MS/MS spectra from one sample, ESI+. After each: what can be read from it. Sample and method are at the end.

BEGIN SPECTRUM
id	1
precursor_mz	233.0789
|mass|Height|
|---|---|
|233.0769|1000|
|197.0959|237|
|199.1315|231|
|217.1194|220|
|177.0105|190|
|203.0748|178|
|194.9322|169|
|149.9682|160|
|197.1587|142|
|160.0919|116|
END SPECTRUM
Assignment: Tentative composition C11H14NaO4+. A better scan would help confirm this. Much of the strong signal is not assigned to this ion. Observed at 111 s.

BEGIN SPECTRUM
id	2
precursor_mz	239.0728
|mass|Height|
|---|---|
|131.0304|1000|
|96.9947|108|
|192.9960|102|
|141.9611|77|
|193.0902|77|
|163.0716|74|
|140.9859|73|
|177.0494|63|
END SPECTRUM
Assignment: Tentative composition C10H9F2N4O+. A better scan would help confirm this. Observed at 111 s.
Peak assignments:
131.0304 C6H5F2O+

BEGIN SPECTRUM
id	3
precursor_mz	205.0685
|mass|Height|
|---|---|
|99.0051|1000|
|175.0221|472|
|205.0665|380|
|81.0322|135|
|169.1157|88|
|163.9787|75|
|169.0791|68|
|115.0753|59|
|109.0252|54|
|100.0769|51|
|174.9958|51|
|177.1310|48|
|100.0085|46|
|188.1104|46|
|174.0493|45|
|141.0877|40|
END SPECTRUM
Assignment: Tentative composition C6H14NaO6+. A better scan would help confirm this. Observed at 112 s.
Peak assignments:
99.0051 C2H4NaO3+
175.0221 C4H8NaO6+
205.0665 C6H14NaO6+ precursor

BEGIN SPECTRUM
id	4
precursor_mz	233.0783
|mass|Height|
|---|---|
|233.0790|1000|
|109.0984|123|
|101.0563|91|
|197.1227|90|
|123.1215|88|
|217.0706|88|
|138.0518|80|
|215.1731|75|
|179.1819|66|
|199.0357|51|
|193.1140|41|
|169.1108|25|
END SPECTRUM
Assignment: Tentative composition C11H14NaO4+. Observed at 113 s.

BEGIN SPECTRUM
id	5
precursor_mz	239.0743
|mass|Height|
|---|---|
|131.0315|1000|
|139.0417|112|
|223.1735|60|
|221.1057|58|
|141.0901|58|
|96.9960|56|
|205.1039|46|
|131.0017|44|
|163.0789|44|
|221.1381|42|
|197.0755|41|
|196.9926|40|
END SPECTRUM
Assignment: Tentative composition C10H9F2N4O+. A better scan would help confirm this. Observed at 114 s.

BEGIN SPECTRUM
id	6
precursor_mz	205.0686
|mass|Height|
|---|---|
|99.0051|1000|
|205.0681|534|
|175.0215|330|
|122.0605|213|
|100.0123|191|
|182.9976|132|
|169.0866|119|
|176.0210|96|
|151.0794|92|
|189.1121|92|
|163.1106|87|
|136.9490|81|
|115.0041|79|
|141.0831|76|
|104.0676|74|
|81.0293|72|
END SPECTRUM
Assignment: Tentative composition C6H14NaO6+. Another ion of the same compound would help confirm this. Observed at 115 s.
Peak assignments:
99.0051 C2H4NaO3+
175.0215 C4H8NaO6+
205.0681 C6H14NaO6+ precursor

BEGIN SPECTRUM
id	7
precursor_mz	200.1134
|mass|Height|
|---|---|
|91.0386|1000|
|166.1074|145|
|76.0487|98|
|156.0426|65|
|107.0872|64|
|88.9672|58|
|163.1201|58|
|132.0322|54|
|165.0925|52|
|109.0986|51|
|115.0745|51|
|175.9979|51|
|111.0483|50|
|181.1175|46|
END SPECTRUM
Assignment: Ion C6H18NO6+, likely [M+NH4]+ of C6H14O6; structure open. A better scan would help confirm this. Observed at 117 s.
Peak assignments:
91.0386 C3H7O3+

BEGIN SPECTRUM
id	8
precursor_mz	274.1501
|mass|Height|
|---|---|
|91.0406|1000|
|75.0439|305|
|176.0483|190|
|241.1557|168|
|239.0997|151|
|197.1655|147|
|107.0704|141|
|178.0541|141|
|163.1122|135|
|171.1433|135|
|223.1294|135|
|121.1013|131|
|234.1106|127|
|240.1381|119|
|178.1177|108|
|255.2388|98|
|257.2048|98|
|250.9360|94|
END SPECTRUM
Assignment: By mass alone: 107.0704 C4H11O3+. No formula scored well. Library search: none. Observed at 117 s.

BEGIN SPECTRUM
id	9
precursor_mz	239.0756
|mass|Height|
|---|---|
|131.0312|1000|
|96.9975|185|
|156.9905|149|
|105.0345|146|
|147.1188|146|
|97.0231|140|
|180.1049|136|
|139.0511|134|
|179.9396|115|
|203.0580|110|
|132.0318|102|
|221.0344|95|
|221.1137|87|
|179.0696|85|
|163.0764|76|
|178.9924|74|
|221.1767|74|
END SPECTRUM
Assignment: Tentative composition C10H9F2N4O+. A better scan would help confirm this. Observed at 118 s.

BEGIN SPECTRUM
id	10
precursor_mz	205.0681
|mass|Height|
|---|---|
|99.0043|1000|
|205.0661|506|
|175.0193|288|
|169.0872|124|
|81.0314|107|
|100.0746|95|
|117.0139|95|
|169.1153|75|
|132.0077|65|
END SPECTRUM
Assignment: Ion C6H14NaO6+, likely [M+Na]+ of C6H14O6; structure open. Another ion of the same compound would help confirm this. Observed at 118 s.
Peak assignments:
81.0314 C3H6NaO+
99.0043 C2H4NaO3+
205.0661 C6H14NaO6+ precursor

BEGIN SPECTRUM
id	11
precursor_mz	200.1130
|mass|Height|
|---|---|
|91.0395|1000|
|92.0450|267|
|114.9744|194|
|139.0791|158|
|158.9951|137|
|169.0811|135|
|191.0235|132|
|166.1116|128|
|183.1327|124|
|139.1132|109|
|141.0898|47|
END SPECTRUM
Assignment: Ion formula C6H18NO6+; adduct and structure open. A better scan would help confirm this. Observed at 118 s.

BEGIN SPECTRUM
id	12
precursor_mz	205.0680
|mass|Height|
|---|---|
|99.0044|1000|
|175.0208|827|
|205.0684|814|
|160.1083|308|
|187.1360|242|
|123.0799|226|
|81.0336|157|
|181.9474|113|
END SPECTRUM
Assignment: Ion C6H14NaO6+, likely [M+Na]+ of C6H14O6; structure open. Another ion of the same compound would help confirm this. Observed at 120 s.
Peak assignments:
81.0336 C5H5O+
99.0044 C2H4NaO3+
175.0208 C4H8NaO6+
205.0684 C6H14NaO6+ precursor

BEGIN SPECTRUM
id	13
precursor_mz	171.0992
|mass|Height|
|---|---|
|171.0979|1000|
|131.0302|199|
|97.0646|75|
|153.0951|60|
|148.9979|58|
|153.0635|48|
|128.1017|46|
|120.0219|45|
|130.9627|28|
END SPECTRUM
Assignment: Ion formula C7H16NaO3+; adduct and structure open. A better scan would help confirm this. Observed at 121 s.

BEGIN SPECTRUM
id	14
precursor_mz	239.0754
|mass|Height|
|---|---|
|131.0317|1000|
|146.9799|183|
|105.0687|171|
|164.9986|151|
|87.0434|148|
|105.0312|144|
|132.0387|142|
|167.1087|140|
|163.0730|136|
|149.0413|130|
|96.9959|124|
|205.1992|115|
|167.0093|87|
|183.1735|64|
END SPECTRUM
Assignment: Tentative composition C10H9F2N4O+. A better scan would help confirm this. Observed at 123 s.

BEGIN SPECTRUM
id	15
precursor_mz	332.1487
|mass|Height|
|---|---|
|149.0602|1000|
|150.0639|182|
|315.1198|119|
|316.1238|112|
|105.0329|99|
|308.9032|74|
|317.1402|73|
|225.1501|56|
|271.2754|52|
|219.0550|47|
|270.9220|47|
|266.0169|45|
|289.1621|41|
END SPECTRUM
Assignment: Ion C18H22NO5+, likely [M+NH4]+ of C18H18O5; structure open. A better scan would help confirm this. Observed at 124 s.
Chance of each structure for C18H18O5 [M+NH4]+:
Diethylene glycol dibenzoate, O=C(OCCOCCOC(=O)c1ccccc1)c1ccccc1 (0.32)
none of these (0.68)
Peak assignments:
105.0329 C7H5O+
149.0602 C9H9O2+
315.1198 C18H19O5+

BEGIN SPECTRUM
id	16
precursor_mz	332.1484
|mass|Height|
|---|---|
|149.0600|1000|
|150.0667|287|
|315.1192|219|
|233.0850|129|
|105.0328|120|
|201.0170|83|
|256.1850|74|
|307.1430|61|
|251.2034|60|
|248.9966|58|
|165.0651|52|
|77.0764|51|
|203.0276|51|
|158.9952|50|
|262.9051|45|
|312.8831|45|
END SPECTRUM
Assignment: Ion C18H22NO5+, likely [M+NH4]+ of C18H18O5; structure open. Observed at 125 s.
Chance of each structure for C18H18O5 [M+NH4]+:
Diethylene glycol dibenzoate, O=C(OCCOCCOC(=O)c1ccccc1)c1ccccc1 (0.22)
none of these (0.78)
Peak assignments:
105.0328 C7H5O+
149.0600 C9H9O2+

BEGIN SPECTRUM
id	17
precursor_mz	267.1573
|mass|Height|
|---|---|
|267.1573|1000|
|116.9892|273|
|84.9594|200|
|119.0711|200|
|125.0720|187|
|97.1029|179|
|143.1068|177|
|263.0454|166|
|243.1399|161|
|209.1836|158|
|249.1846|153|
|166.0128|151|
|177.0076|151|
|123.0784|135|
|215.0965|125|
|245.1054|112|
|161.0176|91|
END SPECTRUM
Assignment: Tentative composition C15H23O4+. A better scan would help confirm this. Much of the strong signal is not assigned to this ion. Observed at 137 s.

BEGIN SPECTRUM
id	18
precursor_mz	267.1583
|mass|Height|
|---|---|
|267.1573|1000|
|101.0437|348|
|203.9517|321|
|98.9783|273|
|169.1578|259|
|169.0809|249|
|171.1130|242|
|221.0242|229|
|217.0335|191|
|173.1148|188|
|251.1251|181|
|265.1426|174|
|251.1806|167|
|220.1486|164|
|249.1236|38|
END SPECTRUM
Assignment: Tentative composition C15H23O4+. A better scan would help confirm this. Much of the strong signal is not assigned to this ion. Observed at 138 s.

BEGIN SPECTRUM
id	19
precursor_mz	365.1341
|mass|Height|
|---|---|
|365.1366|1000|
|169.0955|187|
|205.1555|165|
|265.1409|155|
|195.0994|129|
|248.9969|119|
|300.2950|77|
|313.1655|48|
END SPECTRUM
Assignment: Tentative composition C20H22NaO5+. Another ion of the same compound would help confirm this. Observed at 138 s.

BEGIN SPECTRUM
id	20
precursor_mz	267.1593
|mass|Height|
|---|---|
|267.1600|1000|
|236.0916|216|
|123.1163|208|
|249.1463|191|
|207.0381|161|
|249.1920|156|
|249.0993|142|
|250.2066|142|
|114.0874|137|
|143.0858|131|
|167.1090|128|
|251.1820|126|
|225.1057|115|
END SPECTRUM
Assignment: Tentative composition C15H23O4+. A better scan would help confirm this. Observed at 140 s.

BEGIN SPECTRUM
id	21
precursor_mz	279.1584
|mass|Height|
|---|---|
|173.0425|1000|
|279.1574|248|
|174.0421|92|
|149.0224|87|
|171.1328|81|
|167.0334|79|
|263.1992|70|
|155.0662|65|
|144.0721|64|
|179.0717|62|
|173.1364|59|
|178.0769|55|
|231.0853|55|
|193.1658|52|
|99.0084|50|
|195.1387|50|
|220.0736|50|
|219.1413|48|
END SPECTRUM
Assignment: Tentative composition C16H23O4+. A better scan would help confirm this. Much of the strong signal is not assigned to this ion. Observed at 142 s.

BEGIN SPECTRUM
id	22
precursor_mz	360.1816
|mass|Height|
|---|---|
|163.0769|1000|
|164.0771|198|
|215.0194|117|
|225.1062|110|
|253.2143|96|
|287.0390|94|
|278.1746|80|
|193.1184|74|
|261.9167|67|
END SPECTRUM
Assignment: Tentative composition C20H26NO5+. Another ion of the same compound would help confirm this. Observed at 144 s.

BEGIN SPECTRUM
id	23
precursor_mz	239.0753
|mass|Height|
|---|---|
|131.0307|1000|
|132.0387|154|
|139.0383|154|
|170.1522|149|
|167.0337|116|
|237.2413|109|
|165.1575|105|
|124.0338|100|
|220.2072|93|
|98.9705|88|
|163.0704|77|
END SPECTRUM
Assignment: Tentative composition C8H15O8+. Much of the strong signal is not assigned to this ion. Observed at 146 s.

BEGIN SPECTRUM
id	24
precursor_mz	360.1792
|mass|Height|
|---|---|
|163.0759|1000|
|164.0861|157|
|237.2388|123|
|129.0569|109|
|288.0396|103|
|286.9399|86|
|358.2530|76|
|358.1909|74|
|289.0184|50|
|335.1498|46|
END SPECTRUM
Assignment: Tentative composition C20H26NO5+. Another ion of the same compound would help confirm this. Observed at 147 s.
Peak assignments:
163.0759 C10H11O2+

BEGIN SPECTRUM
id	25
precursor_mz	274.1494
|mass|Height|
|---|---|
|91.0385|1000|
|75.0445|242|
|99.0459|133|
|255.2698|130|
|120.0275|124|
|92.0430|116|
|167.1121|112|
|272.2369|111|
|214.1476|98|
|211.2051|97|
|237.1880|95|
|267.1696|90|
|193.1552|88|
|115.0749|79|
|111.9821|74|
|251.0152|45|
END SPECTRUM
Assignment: By mass alone: 75.0445 C3H7O2+. No formula scored well. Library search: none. Observed at 152 s.

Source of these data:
Instrument: maXis
Run type: blank
Title: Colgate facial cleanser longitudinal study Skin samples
Tags: Facial cleanser, skin, temporal
